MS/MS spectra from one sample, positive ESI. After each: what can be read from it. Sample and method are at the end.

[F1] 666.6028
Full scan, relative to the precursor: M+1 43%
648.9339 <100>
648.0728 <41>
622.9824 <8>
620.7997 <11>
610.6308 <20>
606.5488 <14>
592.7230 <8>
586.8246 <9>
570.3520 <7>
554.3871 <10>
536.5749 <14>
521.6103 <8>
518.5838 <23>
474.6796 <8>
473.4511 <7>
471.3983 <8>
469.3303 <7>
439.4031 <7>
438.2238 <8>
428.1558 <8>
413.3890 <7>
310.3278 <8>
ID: Ion formula probably C41H80NO5+. A better scan would help confirm this. Some main peaks are unassigned, so the spectrum may be mixed. RT 5996 s. Collision energy 35.

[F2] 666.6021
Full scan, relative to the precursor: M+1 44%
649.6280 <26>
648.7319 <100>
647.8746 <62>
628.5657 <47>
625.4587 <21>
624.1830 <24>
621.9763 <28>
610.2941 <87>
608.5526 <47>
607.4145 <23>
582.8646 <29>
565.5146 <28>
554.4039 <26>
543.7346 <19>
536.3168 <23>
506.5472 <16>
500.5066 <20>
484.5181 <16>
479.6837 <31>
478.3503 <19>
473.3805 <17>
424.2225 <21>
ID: Ion formula probably C41H80NO5+. A better scan would help confirm this. Some main peaks are unassigned, so the spectrum may be mixed. RT 6015 s. Collision energy 35.

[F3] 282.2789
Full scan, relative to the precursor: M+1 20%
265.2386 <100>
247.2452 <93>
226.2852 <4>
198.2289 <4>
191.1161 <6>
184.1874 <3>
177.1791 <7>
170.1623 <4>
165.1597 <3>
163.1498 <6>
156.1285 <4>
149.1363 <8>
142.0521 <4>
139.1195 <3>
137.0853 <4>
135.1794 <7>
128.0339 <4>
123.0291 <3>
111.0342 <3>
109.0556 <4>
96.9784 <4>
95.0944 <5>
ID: Ion formula probably C18H36NO+. RT 6006 s. Collision energy 35.

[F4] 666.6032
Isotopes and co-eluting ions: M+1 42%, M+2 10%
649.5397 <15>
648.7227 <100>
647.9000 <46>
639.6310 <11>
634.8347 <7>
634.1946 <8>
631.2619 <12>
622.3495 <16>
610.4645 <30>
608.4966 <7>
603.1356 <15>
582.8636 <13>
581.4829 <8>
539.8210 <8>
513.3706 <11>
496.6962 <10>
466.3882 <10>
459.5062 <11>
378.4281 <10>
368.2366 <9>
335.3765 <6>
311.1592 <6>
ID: Ion formula probably C41H80NO5+. A better scan would help confirm this. Some main peaks are unassigned, so the spectrum may be mixed. RT 6009 s. Collision energy 35.

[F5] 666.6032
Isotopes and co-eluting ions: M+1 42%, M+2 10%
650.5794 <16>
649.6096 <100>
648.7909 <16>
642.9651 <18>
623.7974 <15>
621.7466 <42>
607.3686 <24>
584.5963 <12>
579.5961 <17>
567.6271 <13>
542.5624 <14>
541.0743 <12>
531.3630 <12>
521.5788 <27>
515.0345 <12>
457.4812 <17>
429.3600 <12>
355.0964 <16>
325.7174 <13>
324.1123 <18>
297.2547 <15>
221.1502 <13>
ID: Ion formula probably C41H80NO5+. A better scan would help confirm this. Some main peaks are unassigned, so the spectrum may be mixed. RT 6010 s. Collision energy 35.

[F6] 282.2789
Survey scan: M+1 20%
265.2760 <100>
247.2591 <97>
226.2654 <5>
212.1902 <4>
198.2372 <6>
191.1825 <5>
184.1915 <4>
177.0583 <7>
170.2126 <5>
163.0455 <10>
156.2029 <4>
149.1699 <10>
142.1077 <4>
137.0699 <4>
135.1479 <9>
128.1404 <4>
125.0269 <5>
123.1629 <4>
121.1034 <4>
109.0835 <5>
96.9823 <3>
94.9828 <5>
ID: Ion formula probably C18H36NO+. RT 6011 s. Collision energy 35.

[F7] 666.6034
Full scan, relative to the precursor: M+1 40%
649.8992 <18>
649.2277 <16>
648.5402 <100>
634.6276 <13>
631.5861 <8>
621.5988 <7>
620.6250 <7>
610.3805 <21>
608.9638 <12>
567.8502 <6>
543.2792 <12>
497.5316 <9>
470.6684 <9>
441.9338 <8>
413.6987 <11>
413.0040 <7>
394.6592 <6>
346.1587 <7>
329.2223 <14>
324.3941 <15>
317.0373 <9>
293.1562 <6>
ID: Ion formula probably C41H80NO5+. A better scan would help confirm this. Some main peaks are unassigned, so the spectrum may be mixed. RT 6013 s. Collision energy 35.

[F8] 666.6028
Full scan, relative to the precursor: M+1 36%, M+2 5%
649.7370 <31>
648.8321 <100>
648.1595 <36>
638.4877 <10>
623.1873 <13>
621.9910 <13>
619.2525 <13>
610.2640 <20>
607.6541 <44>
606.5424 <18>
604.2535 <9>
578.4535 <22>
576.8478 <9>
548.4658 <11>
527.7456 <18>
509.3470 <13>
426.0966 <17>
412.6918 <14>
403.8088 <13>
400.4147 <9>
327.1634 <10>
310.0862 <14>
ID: Ion formula probably C41H80NO5+. A better scan would help confirm this. Some main peaks are unassigned, so the spectrum may be mixed. RT 6002 s. Collision energy 35.

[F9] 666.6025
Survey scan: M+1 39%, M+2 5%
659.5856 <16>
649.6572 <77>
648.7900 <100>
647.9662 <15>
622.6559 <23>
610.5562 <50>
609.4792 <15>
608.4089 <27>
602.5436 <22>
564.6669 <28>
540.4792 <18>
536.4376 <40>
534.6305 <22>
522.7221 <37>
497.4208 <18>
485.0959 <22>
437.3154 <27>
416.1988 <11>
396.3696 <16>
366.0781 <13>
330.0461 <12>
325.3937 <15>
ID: Ion formula probably C41H80NO5+. A better scan would help confirm this. Some main peaks are unassigned, so the spectrum may be mixed. RT 5989 s. Collision energy 35.

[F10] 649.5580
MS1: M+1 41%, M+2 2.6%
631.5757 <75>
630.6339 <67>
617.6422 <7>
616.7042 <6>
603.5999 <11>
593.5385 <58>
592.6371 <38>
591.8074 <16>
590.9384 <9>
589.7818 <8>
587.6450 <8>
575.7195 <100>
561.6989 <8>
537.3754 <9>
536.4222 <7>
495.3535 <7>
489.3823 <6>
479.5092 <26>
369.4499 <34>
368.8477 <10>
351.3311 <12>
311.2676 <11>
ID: Likely inorganic or metal-containing ion. RT 6006 s. Collision energy 35.

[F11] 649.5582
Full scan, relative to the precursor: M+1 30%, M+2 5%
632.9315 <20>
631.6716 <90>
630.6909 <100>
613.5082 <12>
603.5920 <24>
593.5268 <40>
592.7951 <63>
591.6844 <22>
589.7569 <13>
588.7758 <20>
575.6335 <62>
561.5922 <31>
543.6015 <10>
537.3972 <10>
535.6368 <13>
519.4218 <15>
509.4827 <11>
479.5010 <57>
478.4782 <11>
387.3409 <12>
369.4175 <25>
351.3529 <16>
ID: Likely inorganic or metal-containing ion. RT 6008 s. Collision energy 35.

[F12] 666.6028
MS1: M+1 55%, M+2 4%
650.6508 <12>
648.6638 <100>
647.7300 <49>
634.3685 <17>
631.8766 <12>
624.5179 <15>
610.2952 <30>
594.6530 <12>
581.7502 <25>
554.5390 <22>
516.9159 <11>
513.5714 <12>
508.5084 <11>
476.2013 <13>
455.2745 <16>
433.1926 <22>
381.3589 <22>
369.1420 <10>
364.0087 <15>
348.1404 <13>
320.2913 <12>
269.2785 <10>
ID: Ion formula probably C41H80NO5+. A better scan would help confirm this. Some main peaks are unassigned, so the spectrum may be mixed. RT 6000 s. Collision energy 35.

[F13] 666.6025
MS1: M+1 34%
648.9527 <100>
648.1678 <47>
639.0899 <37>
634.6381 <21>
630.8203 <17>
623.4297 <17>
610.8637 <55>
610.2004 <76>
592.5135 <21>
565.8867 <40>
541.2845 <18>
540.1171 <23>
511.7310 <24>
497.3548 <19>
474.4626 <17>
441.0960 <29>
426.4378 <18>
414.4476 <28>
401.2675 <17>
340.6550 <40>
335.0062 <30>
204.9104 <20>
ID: Ion formula probably C41H80NO5+. A better scan would help confirm this. Some main peaks are unassigned, so the spectrum may be mixed. RT 6006 s. Collision energy 35.

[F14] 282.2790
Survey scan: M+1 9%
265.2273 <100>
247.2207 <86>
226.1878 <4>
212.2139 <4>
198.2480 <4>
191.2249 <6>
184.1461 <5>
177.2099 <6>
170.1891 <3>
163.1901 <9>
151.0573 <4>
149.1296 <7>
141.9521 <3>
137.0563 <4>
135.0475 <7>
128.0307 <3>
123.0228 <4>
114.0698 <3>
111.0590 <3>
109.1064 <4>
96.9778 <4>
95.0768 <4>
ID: Ion formula probably C18H36NO+. A better scan would help confirm this. Some main peaks are unassigned, so the spectrum may be mixed. RT 6009 s. Collision energy 35.

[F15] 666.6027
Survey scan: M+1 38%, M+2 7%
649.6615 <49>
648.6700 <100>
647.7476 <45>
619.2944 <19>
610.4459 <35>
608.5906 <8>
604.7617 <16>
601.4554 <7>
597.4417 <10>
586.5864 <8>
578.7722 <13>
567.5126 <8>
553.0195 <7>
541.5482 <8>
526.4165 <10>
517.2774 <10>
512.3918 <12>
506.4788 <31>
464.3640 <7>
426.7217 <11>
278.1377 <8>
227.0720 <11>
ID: Ion formula probably C41H80NO5+. A better scan would help confirm this. Some main peaks are unassigned, so the spectrum may be mixed. RT 5992 s. Collision energy 35.

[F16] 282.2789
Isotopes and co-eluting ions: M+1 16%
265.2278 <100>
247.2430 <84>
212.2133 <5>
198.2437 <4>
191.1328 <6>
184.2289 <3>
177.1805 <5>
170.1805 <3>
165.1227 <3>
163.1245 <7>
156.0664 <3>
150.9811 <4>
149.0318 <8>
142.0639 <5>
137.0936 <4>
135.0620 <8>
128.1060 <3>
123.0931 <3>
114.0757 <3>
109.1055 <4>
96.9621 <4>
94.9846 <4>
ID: Ion formula probably C18H36NO+. Some main peaks are unassigned, so the spectrum may be mixed. RT 6014 s. Collision energy 35.

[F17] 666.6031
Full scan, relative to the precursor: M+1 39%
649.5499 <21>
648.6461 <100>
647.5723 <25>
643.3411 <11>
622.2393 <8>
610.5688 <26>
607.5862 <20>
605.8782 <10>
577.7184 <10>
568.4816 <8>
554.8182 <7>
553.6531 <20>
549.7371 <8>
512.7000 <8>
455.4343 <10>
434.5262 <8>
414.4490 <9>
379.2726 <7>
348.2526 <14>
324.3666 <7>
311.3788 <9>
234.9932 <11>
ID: Ion formula probably C41H80NO5+. A better scan would help confirm this. Some main peaks are unassigned, so the spectrum may be mixed. RT 6012 s. Collision energy 35.

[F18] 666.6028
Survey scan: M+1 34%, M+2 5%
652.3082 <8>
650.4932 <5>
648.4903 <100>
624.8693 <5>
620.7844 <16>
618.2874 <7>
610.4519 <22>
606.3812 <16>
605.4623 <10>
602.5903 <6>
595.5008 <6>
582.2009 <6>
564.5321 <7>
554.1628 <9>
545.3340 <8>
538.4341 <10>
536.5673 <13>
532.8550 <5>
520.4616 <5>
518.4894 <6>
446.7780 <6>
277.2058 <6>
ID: Ion formula probably C41H80NO5+. A better scan would help confirm this. Some main peaks are unassigned, so the spectrum may be mixed. RT 5998 s. Collision energy 35.

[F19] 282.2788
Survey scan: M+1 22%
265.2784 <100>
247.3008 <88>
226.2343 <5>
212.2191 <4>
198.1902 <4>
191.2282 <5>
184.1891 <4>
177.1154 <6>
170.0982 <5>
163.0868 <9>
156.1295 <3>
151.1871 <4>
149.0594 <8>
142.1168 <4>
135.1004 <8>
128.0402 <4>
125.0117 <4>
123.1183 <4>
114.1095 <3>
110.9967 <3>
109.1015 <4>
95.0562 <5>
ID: Ion formula probably C18H36NO+. RT 6005 s. Collision energy 35.

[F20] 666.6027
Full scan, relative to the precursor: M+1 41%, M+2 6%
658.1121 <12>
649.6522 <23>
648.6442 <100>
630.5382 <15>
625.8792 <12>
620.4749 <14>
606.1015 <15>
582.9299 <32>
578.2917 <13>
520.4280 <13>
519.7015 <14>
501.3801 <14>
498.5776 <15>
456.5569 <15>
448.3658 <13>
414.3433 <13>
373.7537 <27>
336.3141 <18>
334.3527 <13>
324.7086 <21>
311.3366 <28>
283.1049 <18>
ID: Ion formula probably C41H80NO5+. A better scan would help confirm this. Some main peaks are unassigned, so the spectrum may be mixed. RT 6004 s. Collision energy 35.

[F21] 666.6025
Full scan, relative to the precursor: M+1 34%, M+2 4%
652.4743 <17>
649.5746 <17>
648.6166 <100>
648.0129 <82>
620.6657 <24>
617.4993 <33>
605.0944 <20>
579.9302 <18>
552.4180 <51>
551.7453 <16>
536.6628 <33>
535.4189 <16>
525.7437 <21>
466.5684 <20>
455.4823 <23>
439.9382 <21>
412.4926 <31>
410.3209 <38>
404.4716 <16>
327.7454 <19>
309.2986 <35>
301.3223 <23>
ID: Ion formula probably C41H80NO5+. A better scan would help confirm this. Some main peaks are unassigned, so the spectrum may be mixed. RT 5994 s. Collision energy 35.

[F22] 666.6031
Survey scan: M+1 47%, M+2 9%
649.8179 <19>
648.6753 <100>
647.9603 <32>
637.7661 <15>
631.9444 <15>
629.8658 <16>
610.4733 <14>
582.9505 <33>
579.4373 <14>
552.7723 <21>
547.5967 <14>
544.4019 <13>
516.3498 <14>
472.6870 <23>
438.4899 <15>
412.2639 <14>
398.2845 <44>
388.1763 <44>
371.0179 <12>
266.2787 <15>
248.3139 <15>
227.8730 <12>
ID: Ion formula probably C41H80NO5+. A better scan would help confirm this. Some main peaks are unassigned, so the spectrum may be mixed. RT 6007 s. Collision energy 35.

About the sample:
Listed for the study as a whole: Petroselinum crispum, blank sample
Acquired on: LTQ-FT (Thermo Fisher Scientific)
Run details: cultivar: Paramount; tissue: root; organism: Petroselinum crispum; treatment: cultivation shelf grown, 15N labeled
Study: LC-MS analysis of parsley
